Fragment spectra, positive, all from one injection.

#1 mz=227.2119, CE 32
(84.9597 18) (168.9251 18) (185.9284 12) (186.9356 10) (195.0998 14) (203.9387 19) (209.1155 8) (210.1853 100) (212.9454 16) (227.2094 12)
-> Best ion formula, uncertain: C13H27N2O+. The spectrum may be mixed. RT = 670 s

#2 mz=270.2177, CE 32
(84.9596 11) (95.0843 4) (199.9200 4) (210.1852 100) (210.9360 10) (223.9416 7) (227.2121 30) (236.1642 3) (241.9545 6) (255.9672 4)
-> Candidate ion formulas, none certain: C14H28N3O2+ (score 0.33, explains 43%). Mass differences fit HNCO to 227.2121. RT = 670 s

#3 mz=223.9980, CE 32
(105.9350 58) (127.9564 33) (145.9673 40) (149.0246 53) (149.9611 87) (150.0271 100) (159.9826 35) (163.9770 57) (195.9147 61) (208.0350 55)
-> Likely inorganic or metal-containing ion. The spectrum may be mixed. RT = 670 s

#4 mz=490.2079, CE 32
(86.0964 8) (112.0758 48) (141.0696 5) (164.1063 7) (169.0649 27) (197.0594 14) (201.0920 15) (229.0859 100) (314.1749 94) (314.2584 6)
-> Likely formula C25H31NO9 ([M+H]+, ion C25H32NO9+). RT = 671 s.
Ranked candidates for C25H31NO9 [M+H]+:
COc1cc(C=CC=CC=CC(=O)N2CCCCC2)ccc1OC1OC(C(=O)O)C(O)C(O)C1O (in silico): 0.15
something else: 0.85

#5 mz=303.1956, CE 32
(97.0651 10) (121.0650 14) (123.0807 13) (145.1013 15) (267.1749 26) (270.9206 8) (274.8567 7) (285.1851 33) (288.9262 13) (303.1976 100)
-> Candidate ion formulas, none certain: C19H27O3+ (score 0.91, explains 51%). If right, neutral C19H26O3, [M+H]+. Mass differences fit H2O to 285.1851, 2 H2O to 267.1749. Low-mass fragments fit 145.1013 C11H13+, 123.0807 C8H11O+, 121.0650 C8H9O+. RT = 671 s

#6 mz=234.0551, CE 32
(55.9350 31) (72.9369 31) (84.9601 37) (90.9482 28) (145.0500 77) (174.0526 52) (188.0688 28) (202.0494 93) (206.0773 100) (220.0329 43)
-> Low-mass fragments fit 145.0500 C6H9O4+. RT = 673 s

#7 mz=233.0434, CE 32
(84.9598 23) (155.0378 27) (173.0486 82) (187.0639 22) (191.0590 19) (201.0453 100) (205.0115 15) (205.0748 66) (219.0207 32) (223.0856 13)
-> No confident match or formula. The spectrum may be mixed. RT = 674 s

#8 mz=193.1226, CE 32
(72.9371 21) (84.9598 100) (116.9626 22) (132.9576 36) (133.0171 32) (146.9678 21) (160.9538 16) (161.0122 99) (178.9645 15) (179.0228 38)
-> Best ion formula, uncertain: C12H17O2+. May be an in-source fragment. Some main peaks are unassigned, so the spectrum may be mixed. The spectrum may be mixed. RT = 675 s

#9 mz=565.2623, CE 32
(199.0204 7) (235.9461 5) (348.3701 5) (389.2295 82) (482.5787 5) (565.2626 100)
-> Best ion formula, uncertain: C27H42NaO11+. RT = 677 s.
Ranked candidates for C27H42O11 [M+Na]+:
CC12CCC(O)CC1CCC1C2C(O)CC2(C)C1CCC2(O)C(=O)COC1OC(C(=O)O)C(O)C(O)C1O: 0.35
something else: 0.65

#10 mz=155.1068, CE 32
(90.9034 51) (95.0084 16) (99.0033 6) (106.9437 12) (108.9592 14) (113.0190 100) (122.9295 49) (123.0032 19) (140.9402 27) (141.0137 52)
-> The ion is C9H15O2+. May be an in-source fragment. Some main peaks are unassigned, so the spectrum may be mixed. The spectrum may be mixed. RT = 678 s

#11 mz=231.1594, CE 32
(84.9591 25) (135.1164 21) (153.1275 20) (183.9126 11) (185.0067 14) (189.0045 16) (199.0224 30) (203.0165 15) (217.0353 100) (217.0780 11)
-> Best ion formula, uncertain: C12H23O4+. The call may need more than this one scan. Some main peaks are unassigned, so the spectrum may be mixed. The spectrum may be mixed. RT = 679 s

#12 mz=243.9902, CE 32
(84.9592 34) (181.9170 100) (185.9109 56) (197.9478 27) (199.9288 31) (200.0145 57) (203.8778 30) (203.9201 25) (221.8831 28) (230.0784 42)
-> Likely inorganic or metal-containing ion. RT = 680 s

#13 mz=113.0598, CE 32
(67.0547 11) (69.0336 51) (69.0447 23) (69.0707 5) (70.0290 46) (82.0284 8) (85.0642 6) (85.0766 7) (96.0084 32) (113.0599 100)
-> The ion is C6H9O2+. The spectrum may be mixed. RT = 681 s

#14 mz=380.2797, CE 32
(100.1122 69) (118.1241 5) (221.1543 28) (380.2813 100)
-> Best ion formula, uncertain: C22H38NO4+. RT = 683 s

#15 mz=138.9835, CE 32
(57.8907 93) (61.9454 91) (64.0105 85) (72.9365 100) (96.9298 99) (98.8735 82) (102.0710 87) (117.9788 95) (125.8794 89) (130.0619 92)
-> Likely inorganic or metal-containing ion. The spectrum may be mixed. RT = 684 s

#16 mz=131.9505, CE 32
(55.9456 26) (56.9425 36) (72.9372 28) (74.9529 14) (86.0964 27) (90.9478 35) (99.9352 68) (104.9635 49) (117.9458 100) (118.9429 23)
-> Likely inorganic or metal-containing ion. The spectrum may be mixed. RT = 684 s

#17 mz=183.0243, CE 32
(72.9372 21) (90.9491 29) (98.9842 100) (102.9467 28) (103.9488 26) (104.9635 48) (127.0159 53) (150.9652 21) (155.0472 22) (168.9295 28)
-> Likely inorganic or metal-containing ion. The spectrum may be mixed. RT = 684 s

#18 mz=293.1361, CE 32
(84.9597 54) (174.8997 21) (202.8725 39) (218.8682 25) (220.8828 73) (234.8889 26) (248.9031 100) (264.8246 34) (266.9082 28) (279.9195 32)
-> Likely inorganic or metal-containing ion. The spectrum may be mixed. RT = 685 s

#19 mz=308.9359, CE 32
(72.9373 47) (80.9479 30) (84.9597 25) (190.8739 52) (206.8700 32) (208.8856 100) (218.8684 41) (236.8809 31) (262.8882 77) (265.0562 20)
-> Likely inorganic or metal-containing ion. The spectrum may be mixed. RT = 687 s

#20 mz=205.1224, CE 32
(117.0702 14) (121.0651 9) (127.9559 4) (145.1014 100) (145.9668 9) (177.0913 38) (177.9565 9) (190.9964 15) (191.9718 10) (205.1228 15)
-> The ion is C13H17O2+. A better scan would help confirm this. The spectrum may be mixed. RT = 687 s

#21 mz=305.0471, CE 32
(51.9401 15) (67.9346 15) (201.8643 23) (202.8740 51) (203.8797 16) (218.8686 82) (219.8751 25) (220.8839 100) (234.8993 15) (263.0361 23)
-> Likely inorganic or metal-containing ion. The spectrum may be mixed. RT = 688 s

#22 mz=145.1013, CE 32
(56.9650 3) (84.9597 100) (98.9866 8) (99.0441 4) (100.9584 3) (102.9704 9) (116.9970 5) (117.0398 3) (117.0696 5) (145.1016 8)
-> The ion is C11H13+. May be an in-source fragment. Some main peaks are unassigned, so the spectrum may be mixed. The spectrum may be mixed. RT = 689 s

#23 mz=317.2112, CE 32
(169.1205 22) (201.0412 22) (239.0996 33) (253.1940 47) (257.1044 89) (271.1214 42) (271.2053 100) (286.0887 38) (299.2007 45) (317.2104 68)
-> The ion is C20H29O3+. RT = 690 s

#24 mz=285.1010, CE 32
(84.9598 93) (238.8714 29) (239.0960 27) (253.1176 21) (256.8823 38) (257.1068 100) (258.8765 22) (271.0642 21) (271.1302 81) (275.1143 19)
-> Mass differences fit CO to 257.1068, CH2O2 to 239.0960. RT = 690 s

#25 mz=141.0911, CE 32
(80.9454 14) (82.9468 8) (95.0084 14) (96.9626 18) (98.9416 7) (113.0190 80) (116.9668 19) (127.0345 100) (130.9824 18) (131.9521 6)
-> Best ion formula, uncertain: C8H13O2+. The call may need more than this one scan. Some main peaks are unassigned, so the spectrum may be mixed. The spectrum may be mixed. RT = 690 s

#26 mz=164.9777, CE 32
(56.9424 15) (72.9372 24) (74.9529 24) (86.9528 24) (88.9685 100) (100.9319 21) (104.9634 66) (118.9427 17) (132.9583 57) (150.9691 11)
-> Likely inorganic or metal-containing ion. The spectrum may be mixed. RT = 693 s

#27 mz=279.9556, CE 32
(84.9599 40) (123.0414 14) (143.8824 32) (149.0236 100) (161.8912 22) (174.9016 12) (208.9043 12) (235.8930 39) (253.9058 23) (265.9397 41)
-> Likely inorganic or metal-containing ion. RT = 694 s

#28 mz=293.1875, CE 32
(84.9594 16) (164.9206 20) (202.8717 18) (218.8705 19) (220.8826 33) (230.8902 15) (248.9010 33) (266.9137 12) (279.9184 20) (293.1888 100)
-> The ion is C19H26NaO+. Another ion of the same compound would help confirm this. Some main peaks are unassigned, so the spectrum may be mixed. RT = 697 s

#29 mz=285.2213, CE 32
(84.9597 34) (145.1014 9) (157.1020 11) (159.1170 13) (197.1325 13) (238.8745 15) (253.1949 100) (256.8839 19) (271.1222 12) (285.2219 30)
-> Best ion formula, uncertain: C20H29O+. RT = 697 s.
Ranked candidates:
COC1CCC2(C)C(=CCC3C4CCC(=O)C4(C)CCC32)C1 as [M+H-H2O]+: 0.14
COC1CC2C3CCC(=O)C3(C)CCC2C2(C)CCC3CC312 as [M+H-H2O]+: 0.09
COC1CCC2C3C=CC4=CCC=CC4(C)C3CCC12C as [M+H]+: 0.05
COC1C=C2CC(O)CCC2(C)C2CCC3(C)C(O)CCC3C12 as [M+H-2H2O]+: 0.04
COC1CC2C3CCC(=O)C3(C)CCC2C2(C)CCCC=C12 as [M+H-H2O]+: 0.03
something else: 0.65

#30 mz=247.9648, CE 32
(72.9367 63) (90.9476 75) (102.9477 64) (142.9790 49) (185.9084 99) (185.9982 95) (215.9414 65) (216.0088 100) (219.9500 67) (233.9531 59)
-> Likely inorganic or metal-containing ion. The spectrum may be mixed. RT = 698 s

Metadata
Organism or sample type: Homo sapiens
Instrument: Thermo Q Exactive HF-X Orbitrap
Run type: standard
Material: NIST SRM 1950 blood plasma
Sample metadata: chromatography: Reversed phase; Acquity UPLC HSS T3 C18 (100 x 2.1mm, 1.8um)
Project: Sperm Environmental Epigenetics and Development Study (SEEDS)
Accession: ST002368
